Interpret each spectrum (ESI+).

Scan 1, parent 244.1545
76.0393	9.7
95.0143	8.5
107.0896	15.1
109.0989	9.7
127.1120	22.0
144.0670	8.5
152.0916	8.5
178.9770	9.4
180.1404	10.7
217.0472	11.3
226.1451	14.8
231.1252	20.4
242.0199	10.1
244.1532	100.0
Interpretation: Ion formula probably C12H22NO4+. It comes off at 298 s.

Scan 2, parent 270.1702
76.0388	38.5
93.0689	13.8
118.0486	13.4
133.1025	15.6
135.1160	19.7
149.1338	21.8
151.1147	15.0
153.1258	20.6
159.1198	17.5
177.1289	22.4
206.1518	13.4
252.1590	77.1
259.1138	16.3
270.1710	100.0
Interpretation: Likely formula C14H23NO4 ([M+H]+, ion C14H24NO4+). Class: Carboxylic acids and derivatives. Confidence 0.80. It comes off at 269 s.
Assigned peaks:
76.0388 C2H6NO2+
93.0689 C7H9+
133.1025 C10H13+
135.1160 C10H15+
149.1338 C11H17+
177.1289 C12H17O+ (C2H7NO3 lost)
252.1590 C14H22NO3+ (H2O lost)
270.1710 C14H24NO4+ (precursor)

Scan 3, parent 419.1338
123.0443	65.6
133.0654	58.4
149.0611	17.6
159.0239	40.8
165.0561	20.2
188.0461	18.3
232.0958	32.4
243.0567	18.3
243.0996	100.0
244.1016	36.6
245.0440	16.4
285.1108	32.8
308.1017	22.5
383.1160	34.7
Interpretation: Likely formula C21H22O9 ([M+H]+, ion C21H23O9+). Confidence 0.82. It comes off at 263 s.
Candidates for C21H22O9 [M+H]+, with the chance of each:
Equol 7-O-glucuronide, O=C(O)C1OC(Oc2ccc3c(c2)OCC(c2ccc(O)cc2)C3)C(O)C(O)C1O (40%)
Equol 4'-O-glucuronide, O=C(O)C1OC(Oc2ccc(C3COc4cc(O)ccc4C3)cc2)C(O)C(O)C1O (9%)
O=C(CCc1ccccc1)c1cc(O)ccc1OC1OC(C(=O)O)C(O)C(O)C1O (3%)
none of these (48%)
Assigned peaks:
123.0443 C7H7O2+
133.0654 C9H9O+
149.0611 C9H9O2+
165.0561 C9H9O3+
245.0440 C13H9O5+
285.1108 C17H17O4+
383.1160 C21H19O7+ (2 H2O lost)

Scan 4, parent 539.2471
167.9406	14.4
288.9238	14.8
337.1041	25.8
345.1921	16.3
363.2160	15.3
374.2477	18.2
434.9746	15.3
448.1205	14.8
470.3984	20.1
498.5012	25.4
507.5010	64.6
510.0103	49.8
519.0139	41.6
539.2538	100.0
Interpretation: Precursor loses C6H8O6 to 363.2160. No confident formula. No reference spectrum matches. It comes off at 306 s.

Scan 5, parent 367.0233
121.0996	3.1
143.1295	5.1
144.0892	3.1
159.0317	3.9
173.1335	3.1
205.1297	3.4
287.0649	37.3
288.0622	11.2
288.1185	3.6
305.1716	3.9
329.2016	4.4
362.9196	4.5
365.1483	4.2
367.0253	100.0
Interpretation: Precursor loses SO3 to 287.0649. No confident formula. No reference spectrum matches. It comes off at 278 s.

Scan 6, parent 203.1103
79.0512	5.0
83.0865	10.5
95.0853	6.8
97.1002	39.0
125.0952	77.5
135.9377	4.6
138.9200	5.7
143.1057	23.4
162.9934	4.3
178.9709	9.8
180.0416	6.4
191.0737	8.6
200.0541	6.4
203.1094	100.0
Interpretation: Ion formula probably C10H19O2S+. The call may need more than this one scan. Confidence 0.58. It comes off at 263 s.
Assigned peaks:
83.0865 C6H11+
95.0853 C7H11+
97.1002 C7H13+
125.0952 C8H13O+ (C2H6OS lost)
143.1057 C8H15O2+ (C2H4S lost)
203.1094 C10H19O2S+ (precursor)

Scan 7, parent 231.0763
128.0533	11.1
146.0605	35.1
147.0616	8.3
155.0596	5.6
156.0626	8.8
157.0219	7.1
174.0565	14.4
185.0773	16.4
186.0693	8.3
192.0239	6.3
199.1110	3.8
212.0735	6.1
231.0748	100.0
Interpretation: Ion formula C12H11N2O3+; adduct and structure open. This scan alone may not settle the call. It comes off at 276 s.

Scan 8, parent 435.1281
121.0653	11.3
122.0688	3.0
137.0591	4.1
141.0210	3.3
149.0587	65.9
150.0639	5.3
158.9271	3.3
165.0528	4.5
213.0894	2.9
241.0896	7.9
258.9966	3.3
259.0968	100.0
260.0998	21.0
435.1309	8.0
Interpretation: Likely formula C21H22O10 ([M+H]+, ion C21H23O10+). This scan alone may not settle the call. Confidence 0.90. It comes off at 288 s.
Candidates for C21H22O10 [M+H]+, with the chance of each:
CC(C(=O)c1ccc(OC2OC(C(=O)O)C(O)C(O)C2O)cc1O)c1ccc(O)cc1 (21%)
none of these (79%)
Assigned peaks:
121.0653 C8H9O+
137.0591 C8H9O2+
149.0587 C9H9O2+
259.0968 C15H15O4+
435.1309 C21H23O10+ (precursor)

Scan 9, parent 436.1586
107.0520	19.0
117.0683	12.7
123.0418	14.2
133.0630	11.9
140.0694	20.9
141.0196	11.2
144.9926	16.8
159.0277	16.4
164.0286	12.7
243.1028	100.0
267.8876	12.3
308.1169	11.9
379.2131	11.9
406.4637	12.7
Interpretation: Ion formula probably C21H26NO9+. It comes off at 268 s.

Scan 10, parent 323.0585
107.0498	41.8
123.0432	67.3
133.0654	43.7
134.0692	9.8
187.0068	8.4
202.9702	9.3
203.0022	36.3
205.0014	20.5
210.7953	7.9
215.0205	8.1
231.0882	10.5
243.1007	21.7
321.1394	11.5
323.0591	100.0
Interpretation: Likely formula C15H14O6S ([M+H]+, ion C15H15O6S+). Confidence 0.82. It comes off at 276 s.
Candidates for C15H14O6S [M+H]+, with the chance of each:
O=S(=O)(O)Oc1ccc(C2COc3cc(O)ccc3C2)cc1 (34%)
none of these (66%)
Assigned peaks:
107.0498 C7H7O+
123.0432 C7H7O2+
133.0654 C9H9O+
187.0068 C7H7O4S+
203.0022 C7H7O5S+
243.1007 C15H15O3+ (SO3 lost)
323.0591 C15H15O6S+ (precursor)

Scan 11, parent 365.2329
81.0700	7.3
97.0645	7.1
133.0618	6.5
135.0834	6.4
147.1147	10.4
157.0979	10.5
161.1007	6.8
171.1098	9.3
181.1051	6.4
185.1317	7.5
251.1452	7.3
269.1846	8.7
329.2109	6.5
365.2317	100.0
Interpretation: Ion formula probably C21H33O5+. It comes off at 264 s.

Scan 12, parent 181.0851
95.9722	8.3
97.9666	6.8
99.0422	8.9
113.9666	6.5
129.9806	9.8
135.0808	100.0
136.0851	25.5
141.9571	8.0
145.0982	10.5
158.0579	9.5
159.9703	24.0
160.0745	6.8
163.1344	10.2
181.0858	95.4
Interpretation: Likely formula C10H12O3 ([M+H]+, ion C10H13O3+). This scan alone may not settle the call. Confidence 0.73. It comes off at 316 s.
Assigned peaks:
135.0808 C9H11O+ (CH2O2 lost)
181.0858 C10H13O3+ (precursor)

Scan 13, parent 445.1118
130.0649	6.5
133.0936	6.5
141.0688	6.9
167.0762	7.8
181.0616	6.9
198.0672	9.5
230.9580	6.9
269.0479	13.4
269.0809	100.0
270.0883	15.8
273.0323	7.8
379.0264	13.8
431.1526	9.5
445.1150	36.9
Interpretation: Ion formula probably C22H21O10+. Confidence 0.57. It comes off at 284 s.
Candidates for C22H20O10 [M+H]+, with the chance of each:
COc1cc2oc(=O)cc(-c3ccccc3)c2cc1OC1OC(C(=O)O)C(O)C(O)C1O (6%)
COc1cc2c(=O)c(-c3ccccc3)coc2cc1OC1OC(C(=O)O)C(O)C(O)C1O (5%)
Formononetin 7-O-glucuronide, COc1ccc(-c2coc3cc(OC4OC(C(=O)O)C(O)C(O)C4O)ccc3c2=O)cc1 (5%)
COc1ccc2c(=O)c(-c3ccccc3)coc2c1OC1OC(C(=O)O)C(O)C(O)C1O (4%)
none of these (80%)
Assigned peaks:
269.0809 C16H13O4+
445.1150 C22H21O10+ (precursor)

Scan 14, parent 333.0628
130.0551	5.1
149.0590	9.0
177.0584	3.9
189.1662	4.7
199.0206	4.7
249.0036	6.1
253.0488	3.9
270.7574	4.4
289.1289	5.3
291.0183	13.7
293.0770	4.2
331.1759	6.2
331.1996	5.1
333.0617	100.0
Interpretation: Ion formula C12H14N4NaO4S+; adduct and structure open. This ion alone may not settle the call. It comes off at 288 s.

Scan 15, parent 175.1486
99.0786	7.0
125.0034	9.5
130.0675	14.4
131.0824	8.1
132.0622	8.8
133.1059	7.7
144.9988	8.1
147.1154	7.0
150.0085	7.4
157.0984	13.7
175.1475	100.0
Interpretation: Ion formula probably C13H19+. Possibly formed in the source. It comes off at 256 s.

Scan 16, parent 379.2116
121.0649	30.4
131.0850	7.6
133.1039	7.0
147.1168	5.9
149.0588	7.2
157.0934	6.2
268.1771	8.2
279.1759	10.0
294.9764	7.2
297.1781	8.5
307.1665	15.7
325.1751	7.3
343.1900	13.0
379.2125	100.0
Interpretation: Likely formula C21H30O6 ([M+H]+, ion C21H31O6+). It comes off at 268 s.

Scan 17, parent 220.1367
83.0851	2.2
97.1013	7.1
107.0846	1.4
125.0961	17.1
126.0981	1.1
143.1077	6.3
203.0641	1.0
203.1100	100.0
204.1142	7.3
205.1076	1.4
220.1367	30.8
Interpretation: Ion formula probably C10H22NO2S+. The call may need more than this one scan. Confidence 0.77. It comes off at 263 s.
Assigned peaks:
97.1013 C7H13+
125.0961 C8H13O+ (C2H9NOS lost)
143.1077 C8H15O2+ (C2H7NS lost)
203.1100 C10H19O2S+ (NH3 lost)
220.1367 C10H22NO2S+ (precursor)

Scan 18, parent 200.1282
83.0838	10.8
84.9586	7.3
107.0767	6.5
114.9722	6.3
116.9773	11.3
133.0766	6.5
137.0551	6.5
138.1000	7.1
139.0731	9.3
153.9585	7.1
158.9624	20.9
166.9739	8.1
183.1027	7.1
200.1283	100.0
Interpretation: Ion formula probably C10H18NO3+. It comes off at 283 s.

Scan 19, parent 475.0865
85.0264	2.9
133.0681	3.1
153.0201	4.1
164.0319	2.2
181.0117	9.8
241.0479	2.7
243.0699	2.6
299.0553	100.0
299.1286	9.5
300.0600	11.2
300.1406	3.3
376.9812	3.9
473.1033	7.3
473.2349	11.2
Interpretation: Likely formula C22H18O12 ([M+H]+, ion C22H19O12+). Confidence 0.78. It comes off at 279 s.
Assigned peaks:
299.0553 C16H11O6+

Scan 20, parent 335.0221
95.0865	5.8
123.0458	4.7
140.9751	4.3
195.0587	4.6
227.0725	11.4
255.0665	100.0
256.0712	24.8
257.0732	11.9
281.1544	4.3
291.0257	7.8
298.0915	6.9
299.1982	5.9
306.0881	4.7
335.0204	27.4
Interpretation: Ion formula probably C15H11O7S+. Confidence 0.56. It comes off at 255 s.
Assigned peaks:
227.0725 C14H11O3+
255.0665 C15H11O4+ (SO3 lost)
335.0204 C15H11O7S+ (precursor)

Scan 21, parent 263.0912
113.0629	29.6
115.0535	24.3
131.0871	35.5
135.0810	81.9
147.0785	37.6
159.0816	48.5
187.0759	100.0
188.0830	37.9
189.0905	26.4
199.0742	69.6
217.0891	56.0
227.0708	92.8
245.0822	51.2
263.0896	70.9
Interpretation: Ion formula C14H15O5+; adduct and structure open. This scan alone may not settle the call. Confidence 0.94. It comes off at 257 s.
Assigned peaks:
115.0535 C9H7+
131.0871 C10H11+
135.0810 C9H11O+
159.0816 C11H11O+
187.0759 C12H11O2+ (C2H4O3 lost)
189.0905 C12H13O2+ (C2H2O3 lost)
199.0742 C13H11O2+ (CH2O2 + H2O lost)
227.0708 C14H11O3+ (2 H2O lost)
245.0822 C14H13O4+ (H2O lost)
263.0896 C14H15O5+ (precursor)

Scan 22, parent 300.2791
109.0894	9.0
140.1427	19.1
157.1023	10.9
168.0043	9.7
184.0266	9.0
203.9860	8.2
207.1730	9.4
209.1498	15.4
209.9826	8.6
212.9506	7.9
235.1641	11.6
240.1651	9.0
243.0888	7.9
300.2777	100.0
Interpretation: No confident formula. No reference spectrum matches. It comes off at 303 s.

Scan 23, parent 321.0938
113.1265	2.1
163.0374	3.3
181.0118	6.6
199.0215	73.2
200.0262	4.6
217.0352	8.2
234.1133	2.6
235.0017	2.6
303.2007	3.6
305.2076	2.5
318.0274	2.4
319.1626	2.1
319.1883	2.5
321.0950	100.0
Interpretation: Likely formula C14H18O7 ([M+Na]+, ion C14H18NaO7+). Class: Organooxygen compounds. Confidence 0.77. It comes off at 256 s.
Candidates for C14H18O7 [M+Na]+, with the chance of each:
2-Phenylethanol glucuronide, O=C(O)C1OC(OCCc2ccccc2)C(O)C(O)C1O (10%)
3,4,5-trihydroxy-6-(1-phenylethoxy)oxane-2-carboxylic acid, CC(OC1OC(C(=O)O)C(O)C(O)C1O)c1ccccc1 (5%)
Cc1ccc(OC2OC(C(=O)O)C(O)C(O)C2O)cc1C (4%)
none of these (81%)
Assigned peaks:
163.0374 C7H8NaO3+
181.0118 C6H6NaO5+
199.0215 C6H8NaO6+
217.0352 C8H9O7+
321.0950 C14H18NaO7+ (precursor)

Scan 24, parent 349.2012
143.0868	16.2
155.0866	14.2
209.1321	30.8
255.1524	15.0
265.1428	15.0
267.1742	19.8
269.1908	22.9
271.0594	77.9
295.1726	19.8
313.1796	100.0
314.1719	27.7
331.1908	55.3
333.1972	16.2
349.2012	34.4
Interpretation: Likely formula C20H28O5 ([M+H]+, ion C20H29O5+). It comes off at 284 s.

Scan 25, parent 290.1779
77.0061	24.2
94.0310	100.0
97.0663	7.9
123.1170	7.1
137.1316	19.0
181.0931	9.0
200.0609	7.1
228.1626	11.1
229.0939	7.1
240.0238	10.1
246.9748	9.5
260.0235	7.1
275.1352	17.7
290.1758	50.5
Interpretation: Formula candidates: C14H28NO3S+ (score 0.39, explains 52%). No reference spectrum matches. It comes off at 314 s.

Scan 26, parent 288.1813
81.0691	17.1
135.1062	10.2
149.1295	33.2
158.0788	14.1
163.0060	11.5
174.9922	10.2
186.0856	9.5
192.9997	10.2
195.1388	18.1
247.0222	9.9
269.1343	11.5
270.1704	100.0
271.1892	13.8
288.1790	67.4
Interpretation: Ion formula probably C14H26NO5+. Confidence 0.80. It comes off at 302 s.
Assigned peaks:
81.0691 C6H9+
195.1388 C12H19O2+ (C2H7NO3 lost)
270.1704 C14H24NO4+ (H2O lost)
288.1790 C14H26NO5+ (precursor)

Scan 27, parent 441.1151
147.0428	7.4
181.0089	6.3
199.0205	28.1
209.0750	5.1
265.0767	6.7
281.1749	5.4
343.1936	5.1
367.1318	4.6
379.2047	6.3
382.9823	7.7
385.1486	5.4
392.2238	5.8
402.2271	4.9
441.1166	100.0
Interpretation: Ion formula probably C21H22NaO9+. This scan alone may not settle the call. It comes off at 267 s.

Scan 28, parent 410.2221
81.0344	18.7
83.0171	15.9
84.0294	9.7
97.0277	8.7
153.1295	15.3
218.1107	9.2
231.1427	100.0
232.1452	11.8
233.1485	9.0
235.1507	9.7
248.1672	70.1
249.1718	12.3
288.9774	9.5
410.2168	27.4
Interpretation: Precursor loses C6H10O5 to 248.1672. No confident formula. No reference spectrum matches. It comes off at 297 s.

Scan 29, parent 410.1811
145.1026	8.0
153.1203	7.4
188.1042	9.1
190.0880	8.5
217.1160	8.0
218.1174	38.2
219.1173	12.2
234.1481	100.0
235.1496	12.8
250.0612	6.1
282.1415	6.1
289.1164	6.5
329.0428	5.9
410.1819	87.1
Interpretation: Precursor loses C6H8O6 to 234.1481. No confident formula. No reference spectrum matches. It comes off at 299 s.

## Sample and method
Sample origin: Mus musculus
Acquired on: Bruker impact HD (Q-TOF)
Sample: material: urine; time: embryonic day 17.5
Study: Maternal and fetal metabolites during MIA (mouse) Streptomycin/control E17.5
Keywords: microbiome, fetomaternal, pregnancy, antibiotics
MassIVE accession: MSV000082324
